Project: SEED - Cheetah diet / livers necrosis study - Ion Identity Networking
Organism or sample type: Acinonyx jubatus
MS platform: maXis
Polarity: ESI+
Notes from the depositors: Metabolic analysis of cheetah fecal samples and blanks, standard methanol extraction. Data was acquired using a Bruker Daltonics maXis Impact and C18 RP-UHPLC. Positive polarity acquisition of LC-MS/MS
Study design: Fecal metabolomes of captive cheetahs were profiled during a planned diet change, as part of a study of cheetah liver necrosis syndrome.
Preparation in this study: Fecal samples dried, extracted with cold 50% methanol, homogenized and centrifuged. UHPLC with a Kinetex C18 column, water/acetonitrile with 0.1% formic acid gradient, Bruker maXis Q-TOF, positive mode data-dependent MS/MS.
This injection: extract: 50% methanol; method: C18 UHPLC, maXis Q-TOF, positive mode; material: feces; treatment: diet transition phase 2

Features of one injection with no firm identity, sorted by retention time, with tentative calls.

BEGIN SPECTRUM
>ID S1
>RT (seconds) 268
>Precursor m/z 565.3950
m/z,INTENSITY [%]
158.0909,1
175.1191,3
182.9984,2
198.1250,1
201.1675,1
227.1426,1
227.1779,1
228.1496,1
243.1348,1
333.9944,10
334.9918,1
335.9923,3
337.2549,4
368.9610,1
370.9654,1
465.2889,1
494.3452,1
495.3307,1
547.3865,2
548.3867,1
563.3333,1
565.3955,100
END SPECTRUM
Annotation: Ion formula probably C30H53N4O6+. A better scan would help confirm this.

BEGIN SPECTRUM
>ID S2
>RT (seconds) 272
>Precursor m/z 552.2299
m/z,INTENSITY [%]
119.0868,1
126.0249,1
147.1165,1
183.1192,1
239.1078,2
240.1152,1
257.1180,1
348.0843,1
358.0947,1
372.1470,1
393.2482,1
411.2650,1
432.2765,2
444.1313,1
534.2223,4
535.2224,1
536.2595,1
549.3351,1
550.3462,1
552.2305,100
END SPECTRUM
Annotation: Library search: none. No formula scored well. Neutral losses: H2O to 534.2223. Small ions: 147.1165 C11H15+, 119.0868 C9H11+.

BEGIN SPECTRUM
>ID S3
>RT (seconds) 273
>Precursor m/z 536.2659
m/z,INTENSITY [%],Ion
126.0237,28,
144.1040,13,
148.0046,94,C2H7NNaO3S+
213.1655,11,C16H21+
249.1851,33,C16H25O2+
337.2510,25,C22H34NaO+
393.2399,14,
395.2549,41,C24H36NaO3+
410.2916,87,C23H40NO5+
411.2520,100,C24H36NaO4+
412.2558,24,
413.2663,51,C24H38NaO4+
414.2715,16,
456.3154,12,
462.2684,51,
463.2715,20,
484.2503,74,
485.2531,18,
502.2590,49,
520.2685,44,
521.2754,12,
536.2678,28,precursor
END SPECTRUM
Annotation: Ion formula probably C26H43NNaO7S+. (p = 0.58)

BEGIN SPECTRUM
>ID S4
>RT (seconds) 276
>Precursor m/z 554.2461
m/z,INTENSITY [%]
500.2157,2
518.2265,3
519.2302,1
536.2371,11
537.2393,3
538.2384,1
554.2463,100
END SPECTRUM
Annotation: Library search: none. Formula candidates: C23H40NO14+, score 0.85. The first would be C23H39NO14 as [M+H]+. Under C23H40NO14+: assigned ions: 536.2371 C23H38NO13+, 518.2265 C23H36NO12+, 500.2157 C23H34NO11+. Neutral losses: H2O to 536.2371, 2 H2O to 518.2265, 3 H2O to 500.2157.

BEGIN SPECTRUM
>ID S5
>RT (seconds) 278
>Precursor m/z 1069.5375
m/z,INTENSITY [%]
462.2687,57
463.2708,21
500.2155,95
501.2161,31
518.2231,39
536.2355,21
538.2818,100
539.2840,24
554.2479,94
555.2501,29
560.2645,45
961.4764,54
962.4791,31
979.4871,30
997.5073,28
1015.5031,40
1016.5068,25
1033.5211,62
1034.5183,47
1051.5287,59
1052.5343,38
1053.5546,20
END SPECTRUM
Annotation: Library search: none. No formula scored well. Neutral losses: H2O to 1051.5287, 2 H2O to 1033.5211.

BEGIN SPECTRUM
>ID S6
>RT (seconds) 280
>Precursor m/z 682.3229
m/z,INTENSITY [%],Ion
148.0047,40,C2H7NNaO3S+
150.0044,3,
203.0528,4,
337.2559,2,
395.2567,8,C24H36NaO3+
396.2596,2,
462.2682,4,
463.2733,4,
464.2711,4,C22H42NO7S+
484.2534,14,
502.2608,37,C26H41NNaO5S+
503.2632,12,
504.2698,3,
520.2707,100,C26H43NNaO6S+
521.2742,33,
522.2714,8,
523.2797,5,
557.3116,38,
558.3161,17,
559.3293,2,
682.3234,93,precursor
END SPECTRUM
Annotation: Ion C32H53NNaO11S+, likely [M+Na]+ of C32H53NO11S; structure open. Class: Steroids and steroid derivatives. (p = 0.89).
Possible structures for C32H53NO11S [M+Na]+ (probability): 0.14 CC(CCC(=O)NCCS(=O)(=O)O)C1CCC2C3C(=O)CC4CC(OC5OC(CO)C(O)C(O)C5O)CCC4(C)C3CCC12C (in silico); 0.04 CC(CCC(=O)NCCS(=O)(=O)O)C1CCC2C3C(OC4OC(CO)C(O)C(O)C4O)CC4CC(=O)CCC4(C)C3CCC12C (in silico); 0.82 none of these

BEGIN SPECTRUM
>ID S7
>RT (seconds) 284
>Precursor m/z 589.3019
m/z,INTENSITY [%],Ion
299.1411,8,C17H19N2O3+
301.1559,4,C17H21N2O3+
333.1868,5,C23H25O2+
346.1924,11,C22H24N3O+
348.2070,24,C22H26N3O+
349.2091,6,
392.1978,11,C23H26N3O3+
393.2018,3,
404.1986,3,
405.2057,8,
406.2122,12,C24H28N3O3+
407.2151,4,
421.2361,18,C22H33N2O6+
422.2418,6,
447.2149,8,
462.2001,6,
463.2064,6,
464.2191,100,C26H30N3O5+
465.2253,81,C26H31N3O5+•
466.2296,31,
467.2331,7,
589.3012,27,precursor
END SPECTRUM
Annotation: Ion C33H41N4O6+, likely [M+H]+ of C33H40N4O6; structure open. Class: Tetrapyrroles and derivatives. (p = 0.87).
Possible structures for C33H40N4O6 [M+H]+ (probability): 0.13 CC=C1C(=CC2=NC(=Cc3[nH]c(CC4NC(=O)C(CC)=C4C)c(C)c3CCC(=O)O)C(CCC(=O)O)=C2C)NC(=O)C1C (in silico); 0.87 none of these

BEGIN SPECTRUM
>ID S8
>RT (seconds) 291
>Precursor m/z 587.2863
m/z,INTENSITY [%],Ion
148.0046,90,
169.1003,5,
299.1444,6,C22H19O+
301.1569,8,C17H21N2O3+
344.1743,9,
345.1865,5,C24H25O2+
346.1991,7,C15H28N3O6+
360.2170,5,
390.1811,7,C23H24N3O3+
404.1927,14,
405.1930,6,C23H25N4O3+
419.2257,8,C28H27N4+
462.2038,53,C26H28N3O5+
463.2093,34,C26H29N3O5+•
464.2193,22,C26H30N3O5+
488.2797,100,C31H38NO4+ loss of C2HN3O2
489.2841,44,
490.2835,8,
509.1921,5,
554.2435,5,
558.0178,9,
587.2775,9,
END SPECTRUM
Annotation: Ion C33H39N4O6+, likely [M+H]+ of C33H38N4O6; structure open. Class: Tetrapyrroles and derivatives. A better scan would help confirm this. (p = 0.89).
Possible structures for C33H38N4O6 [M+H]+ (probability): 0.30 C=CC1=C(C)C(Cc2[nH]c(C=c3[nH]c(=CC4=NC(=O)C(C)C4=CC)c(C)c3CCC(=O)O)c(CCC(=O)O)c2C)NC1=O; 0.70 none of these

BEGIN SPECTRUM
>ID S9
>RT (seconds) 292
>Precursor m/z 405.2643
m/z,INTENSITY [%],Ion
97.0666,21,
121.0671,12,
145.1024,11,C11H13+
157.1034,14,
159.1143,13,
173.1382,10,
175.1109,12,
183.1168,13,C14H15+
209.1331,29,C16H17+
213.1290,12,C15H17O+
213.1629,13,
227.1418,25,
241.1584,41,C17H21O+
268.1830,38,C19H24O+•
293.1908,13,C21H25O+
311.1989,13,
333.2243,13,C24H29O+ loss of H8O4
351.2317,40,C24H31O2+ loss of 3 H2O
369.2430,100,C24H33O3+ loss of 2 H2O
370.2457,31,
387.2474,11,
405.2630,16,precursor
END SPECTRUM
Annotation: Ion C24H37O5+, likely [M+H]+ of C24H36O5; structure open. Class: Steroids and steroid derivatives. (p = 0.89).
Possible structures for C24H36O5 [M+H]+ (probability): 0.44 7alpha,12alpha-dihydroxy-3-oxochol-4-en-24-oate, CC(CCC(=O)O)C1CCC2C3C(O)CC4=CC(=O)CCC4(C)C3CC(O)C12C; 0.16 3alpha,12alpha-Dihydroxy-6-oxo-5beta-chol-7-en-24-oic Acid, CC(CCC(=O)O)C1CCC2C3=CC(=O)C4CC(O)CCC4(C)C3CC(O)C21C; 0.40 none of these

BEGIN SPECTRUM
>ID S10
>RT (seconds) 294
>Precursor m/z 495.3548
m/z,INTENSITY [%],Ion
109.0764,7,C6H9N2+
126.0234,36,
126.1033,11,C6H12N3+
148.0034,7,
153.0669,8,C7H9N2O2+
170.0934,60,C7H12N3O2+
180.1132,8,C9H14N3O+
194.0940,6,C9H12N3O2+
197.1389,24,
213.1650,8,C16H21+
224.1020,18,
241.1304,92,C10H17N4O3+
242.1324,16,
337.2514,25,C19H33N2O3+
338.2582,7,
355.2626,19,C24H35O2+
433.3509,8,
462.2651,10,
477.3427,100,C26H45N4O4+ loss of H2O
478.3470,29,
480.2763,9,
495.3537,94,precursor
END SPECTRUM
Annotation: Ion C26H47N4O5+, likely [M+H]+ of C26H46N4O5; structure open. (p = 0.74).
Possible structures for C26H46N4O5 [M+H]+ (probability): 0.10 Cn1cncc1CC(NC(=O)CCNC(=O)CCCCCCCCCCCCCCCO)C(=O)O (in silico); 0.08 CCCCCCCCCCCCCC(O)CC(=O)NCCC(=O)NC(Cc1cncn1C)C(=O)O (in silico); 0.82 none of these

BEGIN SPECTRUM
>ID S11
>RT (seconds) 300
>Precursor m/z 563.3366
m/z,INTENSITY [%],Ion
85.0295,11,C4H5O2+
121.1014,7,C9H13+
126.0224,28,C2H8NO3S+
133.1017,3,
135.1181,8,C10H15+
144.1024,12,C7H14NO2+
151.1140,3,
162.1130,6,C7H16NO3+
165.1290,3,
259.2045,4,
276.2328,3,C18H30NO+
277.2178,20,C18H29O2+
278.2222,5,
361.2363,6,C17H33N2O6+
379.2455,9,C17H35N2O7+
384.2203,5,C20H34NO4S+
402.2315,6,C20H36NO5S+
437.3372,13,C25H45N2O4+
438.3227,71,C25H44NO5+
439.3235,22,
440.3348,5,
563.3365,100,precursor
END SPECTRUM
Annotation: Ion C27H51N2O8S+, likely [M+H]+ of C27H50N2O8S; structure open. (p = 0.70).
Possible structures for C27H50N2O8S [M+H]+ (probability): 0.18 C[N+](C)(C)CC(CC(=O)[O-])OC(=O)CCCCCCCC=CCCCCCCCC(=O)NCCS(=O)(=O)O (in silico); 0.82 none of these

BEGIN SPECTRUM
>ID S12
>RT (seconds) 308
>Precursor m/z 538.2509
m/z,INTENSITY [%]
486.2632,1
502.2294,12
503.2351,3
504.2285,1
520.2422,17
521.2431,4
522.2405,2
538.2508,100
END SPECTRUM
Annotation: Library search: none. Formula candidates: C30H34F2N3O4+, score 0.19. Neutral losses: H2O to 520.2422, 2 H2O to 502.2294.

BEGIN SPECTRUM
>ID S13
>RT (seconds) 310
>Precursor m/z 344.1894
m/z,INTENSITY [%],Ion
81.0721,3,
85.0289,12,C4H5O2+
88.0379,4,
93.0711,4,
95.0868,11,C7H11+
97.0106,4,
99.0271,4,C5H7S+
133.1011,4,C10H13+
134.0604,4,
139.0220,10,C7H7OS+
154.1617,4,
155.1445,13,C10H19O+
206.1906,4,
222.1862,52,C14H24NO+
223.1717,13,
238.1611,4,
239.1477,100,C14H23OS+
240.1497,14,
240.1969,15,C14H26NO2+
280.1758,6,
342.2626,8,
344.1873,8,precursor
END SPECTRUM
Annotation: Ion formula probably C17H30NO4S+. (p = 0.57)

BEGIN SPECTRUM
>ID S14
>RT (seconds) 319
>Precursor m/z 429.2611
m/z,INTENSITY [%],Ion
119.0838,4,
121.1032,3,
159.1193,4,
161.1318,4,
171.1161,3,
187.1487,3,C14H19+
193.1191,3,
201.1644,5,C15H21+
211.1493,3,C16H19+
213.1640,4,C16H21+
245.1553,5,C16H21O2+
247.1714,4,C16H23O2+
255.2145,3,
259.1686,4,C15H24NaO2+
319.2397,3,
338.2587,3,
355.2631,62,C22H36NaO2+ loss of C2H2O3
356.2679,21,
373.2758,7,
374.2771,4,
393.2141,4,
429.2615,100,precursor
END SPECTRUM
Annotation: Tentatively 3-Dehydrocholic acid, CC(CCC(=O)O)C1CCC2C3C(O)CC4CC(=O)CCC4(C)C3CC(O)C12C or a related isomer (C24H38O5, [M+Na]+). A better scan would help confirm this. (p = 0.59).
Possible structures for C24H38O5 [M+Na]+ (probability): 0.29 3-Dehydrocholic acid, CC(CCC(=O)O)C1CCC2C3C(O)CC4CC(=O)CCC4(C)C3CC(O)C12C; 0.03 CC(CCC(=O)O)C1CCC2C3CCC4CC(O)CC(=O)C4(C)C3CC(O)C12C; 0.68 none of these

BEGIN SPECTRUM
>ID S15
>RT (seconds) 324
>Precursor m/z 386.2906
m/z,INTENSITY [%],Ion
67.0553,3,C5H7+
81.0706,16,C6H9+
83.0865,11,C6H11+
85.0290,9,C4H5O2+
95.0861,69,C7H11+
96.0889,5,
97.1016,6,C7H13+
109.1016,64,C8H13+
110.1049,5,
123.1172,17,C9H15+
129.0790,1,
144.1024,16,C7H14NO2+
145.0500,4,C6H9O4+
165.1643,32,C12H21+
166.1677,3,
183.1748,36,C12H23O+
184.1775,5,
327.2163,5,C18H31O5+ loss of C3H9N
386.2901,100,precursor
END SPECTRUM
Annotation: Ion C21H40NO5+, likely [M+H]+ of C21H39NO5; structure open. (p = 0.85)

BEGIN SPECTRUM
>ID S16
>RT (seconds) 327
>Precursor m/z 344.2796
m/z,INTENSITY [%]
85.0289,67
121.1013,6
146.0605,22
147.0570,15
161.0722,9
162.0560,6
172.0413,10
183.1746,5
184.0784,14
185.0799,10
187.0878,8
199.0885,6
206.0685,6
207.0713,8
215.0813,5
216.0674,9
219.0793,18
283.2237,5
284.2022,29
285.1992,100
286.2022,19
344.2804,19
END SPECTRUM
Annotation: Ion formula probably C19H38NO4+. Much of the strong signal is not assigned to this ion.

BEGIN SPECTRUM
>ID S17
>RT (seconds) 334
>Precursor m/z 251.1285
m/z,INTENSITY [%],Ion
93.0705,3,
121.0290,8,C7H5O2+
135.0455,35,C8H7O2+
139.0108,3,
139.0388,32,C7H7O3+
153.0545,50,C8H9O3+ loss of C6H10O
154.0578,4,
209.1179,100,C12H17O3+ loss of C2H2O
210.1202,9,
END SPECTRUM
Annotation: Ion C14H19O4+, likely [M+H]+ of C14H18O4; structure open. (p = 0.79)

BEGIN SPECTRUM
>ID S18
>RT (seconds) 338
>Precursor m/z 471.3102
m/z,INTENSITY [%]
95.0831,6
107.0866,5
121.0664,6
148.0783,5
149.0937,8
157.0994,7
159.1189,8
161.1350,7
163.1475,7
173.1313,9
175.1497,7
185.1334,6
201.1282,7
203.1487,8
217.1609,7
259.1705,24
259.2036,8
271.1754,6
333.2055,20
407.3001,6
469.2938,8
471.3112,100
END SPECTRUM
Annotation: Ion formula probably C29H43O5+.

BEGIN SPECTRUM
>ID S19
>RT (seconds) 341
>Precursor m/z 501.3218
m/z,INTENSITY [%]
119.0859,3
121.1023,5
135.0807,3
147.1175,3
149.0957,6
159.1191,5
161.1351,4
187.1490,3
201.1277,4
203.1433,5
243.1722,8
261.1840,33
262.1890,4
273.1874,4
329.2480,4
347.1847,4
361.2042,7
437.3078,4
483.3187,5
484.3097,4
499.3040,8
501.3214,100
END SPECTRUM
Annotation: The ion is C30H45O6+.

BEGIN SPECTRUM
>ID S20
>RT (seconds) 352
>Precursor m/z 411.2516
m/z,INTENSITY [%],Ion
85.0295,10,C4H5O2+
93.0705,6,C7H9+
121.1000,5,
145.0477,4,C4H10NaO4+
145.1010,6,C11H13+
411.2504,100,precursor
END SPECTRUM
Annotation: Ion formula probably C24H36NaO4+. (p = 0.86).
Possible structures for C24H36O4 [M+Na]+ (probability): 0.11 C=C1CC2C3OC4C(C)CC(C)CCCC2(CC1C)OC(=O)C3(C)C(=O)C4C; 0.89 none of these

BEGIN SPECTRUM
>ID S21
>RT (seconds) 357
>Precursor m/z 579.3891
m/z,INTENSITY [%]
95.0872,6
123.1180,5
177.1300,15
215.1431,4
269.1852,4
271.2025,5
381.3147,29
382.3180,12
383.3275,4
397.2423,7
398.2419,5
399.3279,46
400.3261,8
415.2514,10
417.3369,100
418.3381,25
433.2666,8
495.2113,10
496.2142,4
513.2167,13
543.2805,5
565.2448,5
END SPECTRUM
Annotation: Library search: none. No formula scored well. Neutral losses: C6H10O5 to 417.3369, C6H12O6 to 399.3279. Small ions: 123.1180 C9H15+.

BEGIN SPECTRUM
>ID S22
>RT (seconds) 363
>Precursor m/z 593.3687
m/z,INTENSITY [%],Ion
109.1019,8,C8H13+
145.1019,7,C11H13+
173.0969,10,C12H13O+
173.1336,6,C13H17+
175.1105,9,
193.1951,11,C14H25+
201.1270,8,C14H17O+
215.1441,17,C15H19O+
227.1446,13,C16H19O+
229.1581,7,
241.1602,8,C17H21O+
255.1742,12,C18H23O+
257.2266,10,C19H29+
259.2423,6,C19H31+
269.1903,14,C19H25O+
363.3055,16,C27H39+
381.3153,93,C27H41O+
382.3189,32,
399.3260,100,C27H43O2+
400.3294,38,
417.3358,39,C27H45O3+
418.3411,16,
END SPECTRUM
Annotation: Ion C33H53O9+, likely [M+H]+ of C33H52O9; structure open. (p = 0.75)
